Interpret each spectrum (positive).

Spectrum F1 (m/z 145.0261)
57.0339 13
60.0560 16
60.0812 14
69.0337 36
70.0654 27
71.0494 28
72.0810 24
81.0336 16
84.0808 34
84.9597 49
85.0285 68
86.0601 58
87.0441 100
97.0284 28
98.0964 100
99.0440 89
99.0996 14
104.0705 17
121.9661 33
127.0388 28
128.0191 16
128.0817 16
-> Small ions: 97.0284 C5H5O2+, 81.0336 C5H5O+, 69.0337 C4H5O+, 57.0339 C3H5O+. No formula scored well. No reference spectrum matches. Eluted at 0.3 min.

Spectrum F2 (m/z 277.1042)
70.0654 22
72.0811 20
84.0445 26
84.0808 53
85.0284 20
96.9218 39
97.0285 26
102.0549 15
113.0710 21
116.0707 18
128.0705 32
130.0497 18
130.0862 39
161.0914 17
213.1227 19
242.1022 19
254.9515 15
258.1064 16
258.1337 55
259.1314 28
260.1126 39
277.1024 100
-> Small ions: 161.0914 C6H13N2O3+, 130.0862 C6H12NO2+, 130.0497 C5H8NO3+, 128.0705 C6H10NO2+, 116.0707 C5H10NO2+, 113.0710 C5H9N2O+, 102.0549 C4H8NO2+, 97.0285 C5H5O2+, 85.0284 C4H5O2+, 84.0808 C5H10N+, 84.0445 C4H6NO+, 72.0811 C4H10N+, 70.0654 C4H8N+. No formula scored well. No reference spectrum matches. Eluted at 0.3 min.

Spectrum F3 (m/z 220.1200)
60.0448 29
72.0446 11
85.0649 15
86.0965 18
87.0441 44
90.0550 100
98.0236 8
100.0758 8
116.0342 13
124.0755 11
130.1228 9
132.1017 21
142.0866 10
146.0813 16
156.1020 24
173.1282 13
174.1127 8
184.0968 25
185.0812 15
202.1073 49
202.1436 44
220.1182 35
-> Small ions: 174.1127 C8H16NO3+, 156.1020 C8H14NO2+, 146.0813 C6H12NO3+, 142.0866 C7H12NO2+, 130.1228 C7H16NO+, 100.0758 C5H10NO+, 87.0441 C4H7O2+, 86.0965 C5H12N+, 85.0649 C5H9O+, 72.0446 C3H6NO+, 60.0448 C2H6NO+. No formula scored well. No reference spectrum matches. Eluted at 0.5 min.

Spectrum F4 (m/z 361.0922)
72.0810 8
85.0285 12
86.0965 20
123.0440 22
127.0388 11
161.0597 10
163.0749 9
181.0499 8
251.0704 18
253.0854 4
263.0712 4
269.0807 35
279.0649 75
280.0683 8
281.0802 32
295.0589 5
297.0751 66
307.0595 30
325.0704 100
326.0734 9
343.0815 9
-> Precursor loses 2 H2O to 325.0704, 3 H2O to 307.0595. Small ions: 123.0440 C7H7O2+, 86.0965 C5H12N+, 85.0285 C4H5O2+, 72.0810 C4H10N+. Tentative formulas, best first: C19H13N4O4+ (93% of fragment height). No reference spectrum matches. Eluted at 0.5 min.

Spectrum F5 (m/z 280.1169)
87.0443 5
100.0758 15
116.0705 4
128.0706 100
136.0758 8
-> Ion C14H18NO5+, likely [M+H]+ of C14H17NO5; structure open. Confidence 0.82. Eluted at 0.5 min.
Annotated peaks: m/z 87.0443 C4H7O2+; m/z 100.0758 C5H10NO+; m/z 116.0705 C5H10NO2+; m/z 128.0706 C6H10NO2+; m/z 136.0758 C8H10NO+

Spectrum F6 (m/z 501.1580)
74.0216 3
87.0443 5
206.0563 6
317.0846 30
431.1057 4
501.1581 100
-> Ion C20H30NaO13+, likely [M+Na]+ of C20H30O13; structure open. Confidence 0.77. Eluted at 0.7 min.
Annotated peaks: m/z 87.0443 C4H7O2+; m/z 206.0563 C11H10O4+•; m/z 317.0846 C11H18NaO9+; m/z 501.1581 precursor
Chance of each structure for C20H30O13 [M+Na]+: Kelampayoside A, COc1cc(OC2OC(COC3OCC(O)(CO)C3O)C(O)C(O)C2O)cc(OC)c1OC (0.30); COc1cc(OC2OC(COC3OCC(O)C(O)C3O)C(O)C(O)C2O)cc(OC)c1OC (0.07); COc1cc(OC2OC(CO)C(O)C(O)C2OC2OCC(O)C(O)C2O)cc(OC)c1OC (0.05); COc1cc(OC)c(OC2OC(COC3OCC(O)(CO)C3O)C(O)C(O)C2O)c(OC)c1 (0.04); not listed (0.54)

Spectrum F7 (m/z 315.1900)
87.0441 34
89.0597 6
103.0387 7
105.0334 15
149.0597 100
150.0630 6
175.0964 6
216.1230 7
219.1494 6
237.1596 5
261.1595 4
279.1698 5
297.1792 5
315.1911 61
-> Best ion formula, uncertain: C15H27N2O5+. Another ion of the same compound would help confirm this. Confidence 0.70. Eluted at 1.3 min.
Annotated peaks: m/z 87.0441 C4H7O2+; m/z 89.0597 C4H9O2+; m/z 103.0387 C4H7O3+; m/z 105.0334 C7H5O+; m/z 149.0597 C9H9O2+; m/z 175.0964 C8H15O4+; m/z 216.1230 C10H18NO4+ (C5H9NO lost); m/z 219.1494 C13H19N2O+ (C2H8O4 lost); m/z 237.1596 C13H21N2O2+ (C2H6O3 lost); m/z 261.1595 C15H21N2O2+ (3 H2O lost); m/z 279.1698 C15H23N2O3+ (2 H2O lost); m/z 315.1911 precursor

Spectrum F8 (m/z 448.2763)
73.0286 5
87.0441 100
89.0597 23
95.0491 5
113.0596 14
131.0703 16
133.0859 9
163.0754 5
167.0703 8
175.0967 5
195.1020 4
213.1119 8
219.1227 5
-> Best ion formula, uncertain: C18H42NO11+. Confidence 0.66. Eluted at 1.8 min.
Annotated peaks: m/z 73.0286 C3H5O2+; m/z 87.0441 C4H7O2+; m/z 89.0597 C4H9O2+; m/z 95.0491 C6H7O+; m/z 113.0596 C6H9O2+; m/z 131.0703 C6H11O3+; m/z 133.0859 C6H13O3+; m/z 163.0754 C10H11O2+; m/z 167.0703 C9H11O3+; m/z 175.0967 C8H15O4+; m/z 195.1020 C11H15O3+; m/z 213.1119 C11H17O4+; m/z 219.1227 C10H19O5+

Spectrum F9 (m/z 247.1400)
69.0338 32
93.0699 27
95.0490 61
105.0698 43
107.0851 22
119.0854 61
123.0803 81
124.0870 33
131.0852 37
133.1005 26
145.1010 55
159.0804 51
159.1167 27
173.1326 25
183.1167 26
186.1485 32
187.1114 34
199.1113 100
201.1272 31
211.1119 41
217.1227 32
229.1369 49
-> Small ions: 173.1326 C13H17+, 133.1005 C10H13+, 123.0803 C8H11O+, 119.0854 C9H11+, 107.0851 C8H11+, 105.0698 C8H9+, 93.0699 C7H9+, 69.0338 C4H5O+. No formula scored well. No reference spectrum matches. Eluted at 1.8 min.

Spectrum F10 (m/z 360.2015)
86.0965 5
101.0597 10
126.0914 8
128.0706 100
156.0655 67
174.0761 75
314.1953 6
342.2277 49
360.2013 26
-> Ion C17H30NO7+, likely [M+H]+ of C17H29NO7; structure open. Class: Carboxylic acids and derivatives. Confidence 0.89. Eluted at 1.9 min.
Annotated peaks: m/z 86.0965 C5H12N+; m/z 101.0597 C5H9O2+; m/z 126.0914 C7H12NO+; m/z 128.0706 C6H10NO2+; m/z 156.0655 C7H10NO3+; m/z 174.0761 C7H12NO4+; m/z 314.1953 C16H28NO5+ (CH2O2 lost); m/z 360.2013 precursor

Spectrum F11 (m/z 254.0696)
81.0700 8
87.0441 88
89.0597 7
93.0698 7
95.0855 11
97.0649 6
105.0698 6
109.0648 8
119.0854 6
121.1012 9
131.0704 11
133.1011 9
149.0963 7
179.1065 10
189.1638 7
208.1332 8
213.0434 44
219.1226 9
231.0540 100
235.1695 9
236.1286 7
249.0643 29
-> Small ions: 149.0963 C10H13O+, 131.0704 C6H11O3+, 121.1012 C9H13+, 119.0854 C9H11+, 109.0648 C7H9O+, 105.0698 C8H9+, 97.0649 C6H9O+, 95.0855 C7H11+, 93.0698 C7H9+, 89.0597 C4H9O2+, 87.0441 C4H7O2+, 81.0700 C6H9+. No formula scored well. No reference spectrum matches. Eluted at 2.0 min.

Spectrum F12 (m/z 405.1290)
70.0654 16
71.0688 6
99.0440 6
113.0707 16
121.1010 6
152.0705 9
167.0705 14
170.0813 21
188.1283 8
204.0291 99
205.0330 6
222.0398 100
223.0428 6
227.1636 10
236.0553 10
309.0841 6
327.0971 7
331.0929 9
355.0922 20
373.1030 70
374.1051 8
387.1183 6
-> Precursor loses CH4O to 373.1030. Tentative formulas, best first: C19H21N2O8+ (87% of fragment height). The first would be C19H20N2O8 as [M+H]+. If C19H21N2O8+: assigned ions: 387.1183 C19H19N2O7+, 373.1030 C18H17N2O7+, 355.0922 C18H15N2O6+, 331.0929 C16H15N2O6+, 327.0971 C17H15N2O5+, 236.0553 C11H10NO5+, 222.0398 C10H8NO5+, 204.0291 C10H6NO4+, 170.0813 C8H12NO3+, 167.0705 C9H11O3+, 152.0705 C8H10NO2+, 121.1010 C9H13+, 113.0707 C5H9N2O+, 99.0440 C5H7O2+, 70.0654 C4H8N+. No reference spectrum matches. Eluted at 2.1 min.

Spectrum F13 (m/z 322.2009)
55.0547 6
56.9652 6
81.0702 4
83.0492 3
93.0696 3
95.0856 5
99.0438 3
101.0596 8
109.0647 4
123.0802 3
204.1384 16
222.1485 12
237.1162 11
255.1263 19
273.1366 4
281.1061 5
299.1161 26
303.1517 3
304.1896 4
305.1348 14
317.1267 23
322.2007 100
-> Best ion formula, uncertain: C18H28NO4+. Eluted at 2.1 min.

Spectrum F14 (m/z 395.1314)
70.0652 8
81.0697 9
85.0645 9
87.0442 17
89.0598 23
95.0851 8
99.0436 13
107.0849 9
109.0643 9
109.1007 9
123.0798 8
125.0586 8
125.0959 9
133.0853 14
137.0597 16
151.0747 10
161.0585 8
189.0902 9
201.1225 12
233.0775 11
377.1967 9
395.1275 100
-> Precursor loses C6H10O5 to 233.0775. Small ions: 109.1007 C8H13+, 107.0849 C8H11+, 95.0851 C7H11+, 89.0598 C4H9O2+, 87.0442 C4H7O2+, 81.0697 C6H9+, 70.0652 C4H8N+. No formula scored well. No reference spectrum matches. Eluted at 2.2 min.

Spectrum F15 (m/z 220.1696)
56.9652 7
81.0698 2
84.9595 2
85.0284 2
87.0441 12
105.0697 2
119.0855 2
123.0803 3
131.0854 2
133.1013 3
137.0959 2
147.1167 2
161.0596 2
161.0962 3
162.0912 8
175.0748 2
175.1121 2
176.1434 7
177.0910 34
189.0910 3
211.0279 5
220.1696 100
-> Best ion formula, uncertain: C14H22NO+. Eluted at 2.3 min.

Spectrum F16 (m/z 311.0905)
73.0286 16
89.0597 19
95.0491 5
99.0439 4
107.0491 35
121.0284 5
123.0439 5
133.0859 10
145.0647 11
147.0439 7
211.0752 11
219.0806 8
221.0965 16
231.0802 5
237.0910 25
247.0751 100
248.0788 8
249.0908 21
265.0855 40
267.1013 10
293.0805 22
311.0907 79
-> Ion C18H15O5+, likely [M+H]+ of C18H14O5; structure open. Confidence 0.76. Eluted at 2.3 min.
Annotated peaks: m/z 73.0286 C3H5O2+; m/z 95.0491 C6H7O+; m/z 99.0439 C5H7O2+; m/z 107.0491 C7H7O+; m/z 121.0284 C7H5O2+; m/z 123.0439 C7H7O2+; m/z 145.0647 C10H9O+; m/z 147.0439 C9H7O2+; m/z 211.0752 C14H11O2+; m/z 219.0806 C16H11O+ (C2H4O4 lost); m/z 221.0965 C16H13O+ (C2H2O4 lost); m/z 231.0802 C17H11O+ (CH4O4 lost); m/z 237.0910 C16H13O2+ (C2H2O3 lost); m/z 247.0751 C17H11O2+ (CH2O2 + H2O lost); m/z 249.0908 C17H13O2+ (CH2O3 lost); m/z 265.0855 C17H13O3+ (CH2O2 lost); m/z 267.1013 C17H15O3+ (CO2 lost); m/z 293.0805 C18H13O4+ (H2O lost); m/z 311.0907 precursor

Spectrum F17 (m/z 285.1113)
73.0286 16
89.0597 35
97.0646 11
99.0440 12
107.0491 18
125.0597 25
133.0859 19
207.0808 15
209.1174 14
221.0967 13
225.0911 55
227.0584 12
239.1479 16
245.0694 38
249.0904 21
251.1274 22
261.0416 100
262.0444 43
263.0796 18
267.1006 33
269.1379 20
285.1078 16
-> Precursor loses H2O to 267.1006, 2 H2O to 249.0904, C2H4O2 to 225.0911, CH2O2 + H2O to 221.0967. Small ions: 133.0859 C6H13O3+, 125.0597 C7H9O2+, 107.0491 C7H7O+, 89.0597 C4H9O2+, 73.0286 C3H5O2+. No formula scored well. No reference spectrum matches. Eluted at 2.3 min.

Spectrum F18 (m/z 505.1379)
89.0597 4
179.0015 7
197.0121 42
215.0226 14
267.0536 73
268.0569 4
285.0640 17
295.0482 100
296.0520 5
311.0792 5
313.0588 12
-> Tentative formulas, best first: C21H29O12S+ (95% of fragment height); C22H25N4O8S+ (100% of fragment height). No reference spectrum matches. Eluted at 2.5 min.

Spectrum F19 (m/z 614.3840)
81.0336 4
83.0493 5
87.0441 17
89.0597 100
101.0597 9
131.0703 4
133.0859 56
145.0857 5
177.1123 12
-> Small ions: 133.0859 C6H13O3+, 101.0597 C5H9O2+, 89.0597 C4H9O2+, 87.0441 C4H7O2+. No formula scored well. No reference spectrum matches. Eluted at 2.5 min.

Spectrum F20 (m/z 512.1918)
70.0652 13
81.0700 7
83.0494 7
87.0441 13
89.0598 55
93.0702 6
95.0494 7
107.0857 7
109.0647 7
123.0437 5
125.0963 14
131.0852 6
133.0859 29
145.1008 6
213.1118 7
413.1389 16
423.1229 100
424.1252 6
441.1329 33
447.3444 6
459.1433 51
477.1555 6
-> Tentative formulas, best first: C27H30NO9+ (94% of fragment height). If C27H30NO9+: main product ions: 477.1555 C27H25O8+, 459.1433 C27H23O7+, 441.1329 C27H21O6+, 423.1229 C27H19O5+, 413.1389 C26H21O5+, 213.1118 C11H17O4+, 145.1008 C11H13+, 133.0859 C6H13O3+, 131.0852 C10H11+, 125.0963 C8H13O+, 123.0437 C7H7O2+, 109.0647 C7H9O+, 107.0857 C8H11+, 95.0494 C6H7O+, 93.0702 C7H9+, 89.0598 C4H9O2+, 87.0441 C4H7O2+, 83.0494 C5H7O+, 81.0700 C6H9+, 70.0652 C4H8N+. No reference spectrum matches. Eluted at 2.5 min.

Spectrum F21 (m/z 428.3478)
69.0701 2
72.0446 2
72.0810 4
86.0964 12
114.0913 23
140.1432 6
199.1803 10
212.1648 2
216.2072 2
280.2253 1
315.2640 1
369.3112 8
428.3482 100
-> Ion C23H46N3O4+, likely [M+H]+ of C23H45N3O4; structure open. Confidence 0.87. Eluted at 2.6 min.
Annotated peaks: m/z 69.0701 C5H9+; m/z 72.0446 C3H6NO+; m/z 72.0810 C4H10N+; m/z 86.0964 C5H12N+; m/z 114.0913 C6H12NO+; m/z 140.1432 C9H18N+; m/z 199.1803 C11H23N2O+; m/z 212.1648 C12H22NO2+; m/z 216.2072 C11H26N3O+; m/z 315.2640 C17H35N2O3+; m/z 369.3112 C21H41N2O3+ (C2H5NO lost); m/z 428.3482 precursor
Chance of each structure for C23H45N3O4 [M+H]+: CC(=O)NCCCCNCCCCCNC(=O)CCCCCCCCCCC(=O)O (in silico) (0.15); not listed (0.85)

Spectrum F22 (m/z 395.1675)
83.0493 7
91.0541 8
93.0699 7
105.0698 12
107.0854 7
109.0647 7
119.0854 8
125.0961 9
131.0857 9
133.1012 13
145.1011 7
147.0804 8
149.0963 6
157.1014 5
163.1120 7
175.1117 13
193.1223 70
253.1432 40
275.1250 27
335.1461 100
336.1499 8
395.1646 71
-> Precursor loses C2H4O2 to 335.1461. Small ions: 163.1120 C11H15O+, 157.1014 C12H13+, 149.0963 C10H13O+, 145.1011 C11H13+, 133.1012 C10H13+, 131.0857 C10H11+, 125.0961 C8H13O+, 119.0854 C9H11+, 107.0854 C8H11+, 105.0698 C8H9+, 93.0699 C7H9+, 91.0541 C7H7+, 83.0493 C5H7O+. Tentative formulas, best first: C18H28NaO8+ (96% of fragment height). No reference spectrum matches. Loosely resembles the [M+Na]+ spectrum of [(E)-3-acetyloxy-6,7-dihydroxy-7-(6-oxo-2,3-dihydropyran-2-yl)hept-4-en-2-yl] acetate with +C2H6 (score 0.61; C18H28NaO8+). Eluted at 2.6 min.

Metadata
Source given for the study: environmental samples
Acquired on: Q Exactive
Preparation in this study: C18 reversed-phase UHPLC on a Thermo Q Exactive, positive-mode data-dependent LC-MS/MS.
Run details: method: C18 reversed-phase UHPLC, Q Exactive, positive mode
Study: EMP 500 Metabolomics
